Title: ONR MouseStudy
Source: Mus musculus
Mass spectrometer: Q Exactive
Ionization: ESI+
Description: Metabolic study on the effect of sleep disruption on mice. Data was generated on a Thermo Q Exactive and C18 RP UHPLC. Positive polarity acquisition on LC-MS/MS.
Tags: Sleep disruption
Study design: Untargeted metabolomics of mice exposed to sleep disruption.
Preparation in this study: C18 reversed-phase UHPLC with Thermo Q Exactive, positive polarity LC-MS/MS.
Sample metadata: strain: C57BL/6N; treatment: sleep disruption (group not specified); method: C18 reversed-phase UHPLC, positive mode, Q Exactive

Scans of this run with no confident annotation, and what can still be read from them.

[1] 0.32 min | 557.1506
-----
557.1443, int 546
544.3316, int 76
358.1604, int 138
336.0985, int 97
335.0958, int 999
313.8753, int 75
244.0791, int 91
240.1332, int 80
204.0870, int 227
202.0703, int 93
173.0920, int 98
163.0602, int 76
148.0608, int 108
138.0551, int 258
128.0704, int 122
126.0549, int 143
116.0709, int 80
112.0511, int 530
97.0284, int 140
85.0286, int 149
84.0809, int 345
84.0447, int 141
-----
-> By mass alone: 116.0709 C5H10NO2+, 85.0286 C4H5O2+, 84.0809 C5H10N+, 84.0447 C4H6NO+. Often a marker: 84.0809 (lysine or pipecolate immonium); isomers are possible.

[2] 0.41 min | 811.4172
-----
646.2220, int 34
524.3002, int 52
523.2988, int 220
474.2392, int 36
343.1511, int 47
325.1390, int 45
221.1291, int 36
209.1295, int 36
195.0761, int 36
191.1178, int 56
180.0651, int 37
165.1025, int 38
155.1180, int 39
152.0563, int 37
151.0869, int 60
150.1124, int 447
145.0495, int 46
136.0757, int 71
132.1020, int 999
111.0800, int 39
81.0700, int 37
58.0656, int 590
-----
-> Assigned ions: 150.1124 C6H16NO3+, 136.0757 C8H10NO+, 132.1020 C6H14NO2+, 58.0656 C3H8N+. Ion formula probably C48H55N6O6+. Confidence 0.53.

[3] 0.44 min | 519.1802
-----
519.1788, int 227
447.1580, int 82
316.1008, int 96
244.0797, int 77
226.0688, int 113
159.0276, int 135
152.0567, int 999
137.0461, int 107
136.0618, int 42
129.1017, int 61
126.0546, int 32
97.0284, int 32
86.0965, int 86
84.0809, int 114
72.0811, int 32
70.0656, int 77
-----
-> Composition C19H32N2NaO13+; not identified further. This ion alone may not settle the call.

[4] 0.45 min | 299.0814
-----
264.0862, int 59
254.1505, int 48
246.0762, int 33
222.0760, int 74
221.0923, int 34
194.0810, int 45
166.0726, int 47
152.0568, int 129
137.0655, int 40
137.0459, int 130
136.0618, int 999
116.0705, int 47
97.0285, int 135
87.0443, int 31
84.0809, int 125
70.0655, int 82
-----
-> By mass alone: 84.0809 C5H10N+, 70.0655 C4H8N+.

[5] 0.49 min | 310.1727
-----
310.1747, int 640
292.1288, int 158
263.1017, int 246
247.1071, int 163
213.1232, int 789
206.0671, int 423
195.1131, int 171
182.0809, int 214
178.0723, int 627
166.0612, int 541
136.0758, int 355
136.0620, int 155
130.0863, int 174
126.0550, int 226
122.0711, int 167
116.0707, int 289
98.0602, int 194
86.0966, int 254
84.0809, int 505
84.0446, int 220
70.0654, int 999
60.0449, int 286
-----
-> Ion formula probably C13H25N3NaO4+. This scan alone may not settle the call. Confidence 0.62.

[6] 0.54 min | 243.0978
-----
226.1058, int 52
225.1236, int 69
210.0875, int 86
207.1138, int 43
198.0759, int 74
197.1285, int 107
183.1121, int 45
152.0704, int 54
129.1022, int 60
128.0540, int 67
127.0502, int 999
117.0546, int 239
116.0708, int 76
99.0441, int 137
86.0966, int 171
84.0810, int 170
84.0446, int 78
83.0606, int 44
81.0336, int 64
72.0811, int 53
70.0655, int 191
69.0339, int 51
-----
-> Fragments: 127.0502 C5H7N2O2+, 117.0546 C5H9O3+, 86.0966 C5H12N+, 70.0655 C4H8N+. Likely Thymidine, Cc1cn(C2CC(O)C(CO)O2)c(=O)[nH]c1=O (C10H14N2O5, [M+H]+). Likely class: Pyrimidine nucleosides. Confidence 0.76.
Ranked candidates for C10H14N2O5 [M+H]+: Thymidine, Cc1cn(C2CC(O)C(CO)O2)c(=O)[nH]c1=O: 0.76; CC=C1C(=O)NC(=O)N1C1CC(O)C(CO)O1: 0.04; none of these: 0.20

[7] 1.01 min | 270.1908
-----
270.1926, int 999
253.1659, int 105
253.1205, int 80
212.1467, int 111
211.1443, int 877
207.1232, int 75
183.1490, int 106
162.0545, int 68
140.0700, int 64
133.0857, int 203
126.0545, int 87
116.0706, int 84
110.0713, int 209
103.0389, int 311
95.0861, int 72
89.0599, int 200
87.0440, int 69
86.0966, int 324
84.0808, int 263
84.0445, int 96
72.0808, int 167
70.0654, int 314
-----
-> Fragments: 211.1443 C11H19N2O2+, 86.0966 C5H12N+, 70.0654 C4H8N+. Ion formula probably C12H24N5O2+. Confidence 0.71.
Ranked candidates for C12H23N5O2 [M+H]+: cyclo(L-Leu-Arg), CC(C)CC1NC(=O)C(CCCNC(=N)N)NC1=O: 0.30; CCC(C)C1NC(=O)C(CCCNC(=N)N)NC1=O (in silico): 0.05; none of these: 0.65

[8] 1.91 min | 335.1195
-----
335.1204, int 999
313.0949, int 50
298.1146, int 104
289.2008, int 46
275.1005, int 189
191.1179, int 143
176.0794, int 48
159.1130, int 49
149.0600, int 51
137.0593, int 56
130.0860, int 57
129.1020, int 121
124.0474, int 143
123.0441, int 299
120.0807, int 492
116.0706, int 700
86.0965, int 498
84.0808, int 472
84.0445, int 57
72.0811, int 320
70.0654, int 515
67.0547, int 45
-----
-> By mass alone: 120.0807 C8H10N+, 116.0706 C5H10NO2+, 86.0965 C5H12N+, 84.0808 C5H10N+, 84.0445 C4H6NO+, 72.0811 C4H10N+, 70.0654 C4H8N+, 67.0547 C5H7+. Often a marker: 120.0807 (phenylalanine immonium), 86.0965 (leucine or isoleucine immonium), 84.0808 (lysine or pipecolate immonium); isomers are possible. Tentative formulas, best first: C11H19N4O8+ (score 0.17, explains 87%).

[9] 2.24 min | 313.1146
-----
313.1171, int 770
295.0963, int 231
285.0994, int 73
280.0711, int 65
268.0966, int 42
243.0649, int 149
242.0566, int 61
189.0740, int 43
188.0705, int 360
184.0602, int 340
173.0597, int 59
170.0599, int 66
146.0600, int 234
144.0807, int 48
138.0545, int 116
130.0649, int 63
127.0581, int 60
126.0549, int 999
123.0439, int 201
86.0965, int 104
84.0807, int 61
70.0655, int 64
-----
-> By mass alone: 130.0649 C9H8N+, 86.0965 C5H12N+, 84.0807 C5H10N+, 70.0655 C4H8N+. Tentative formulas, best first: C12H17N4O6+ (score 0.23, explains 83%).

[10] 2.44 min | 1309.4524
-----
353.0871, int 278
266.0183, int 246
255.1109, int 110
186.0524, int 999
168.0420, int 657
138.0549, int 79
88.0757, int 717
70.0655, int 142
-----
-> By mass alone: 88.0757 C4H10NO+, 70.0655 C4H8N+.

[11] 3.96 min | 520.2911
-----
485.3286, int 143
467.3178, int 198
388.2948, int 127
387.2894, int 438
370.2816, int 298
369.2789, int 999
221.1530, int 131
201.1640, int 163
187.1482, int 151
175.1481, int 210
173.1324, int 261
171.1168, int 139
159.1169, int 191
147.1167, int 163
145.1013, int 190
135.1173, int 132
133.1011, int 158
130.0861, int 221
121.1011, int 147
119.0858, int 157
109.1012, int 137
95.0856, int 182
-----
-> Composition C25H46NO8S+; not identified further. Likely class: Steroids and steroid derivatives. Confidence 0.91.

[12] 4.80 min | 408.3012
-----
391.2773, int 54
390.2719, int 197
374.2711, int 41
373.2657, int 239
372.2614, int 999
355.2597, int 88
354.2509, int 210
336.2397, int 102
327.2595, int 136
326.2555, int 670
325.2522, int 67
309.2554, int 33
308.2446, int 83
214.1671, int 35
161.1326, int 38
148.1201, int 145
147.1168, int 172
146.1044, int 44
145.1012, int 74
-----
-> By mass alone: 147.1168 C11H15+, 145.1012 C11H13+.

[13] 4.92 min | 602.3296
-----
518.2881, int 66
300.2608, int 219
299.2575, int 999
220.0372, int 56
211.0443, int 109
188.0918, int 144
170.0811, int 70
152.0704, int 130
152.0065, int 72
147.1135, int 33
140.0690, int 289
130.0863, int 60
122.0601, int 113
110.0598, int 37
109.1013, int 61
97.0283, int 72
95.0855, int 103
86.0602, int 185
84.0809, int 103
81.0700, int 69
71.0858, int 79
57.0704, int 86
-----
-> By mass alone: 109.1013 C8H13+, 95.0855 C7H11+, 86.0602 C4H8NO+, 84.0809 C5H10N+, 81.0700 C6H9+, 71.0858 C5H11+, 57.0704 C4H9+.
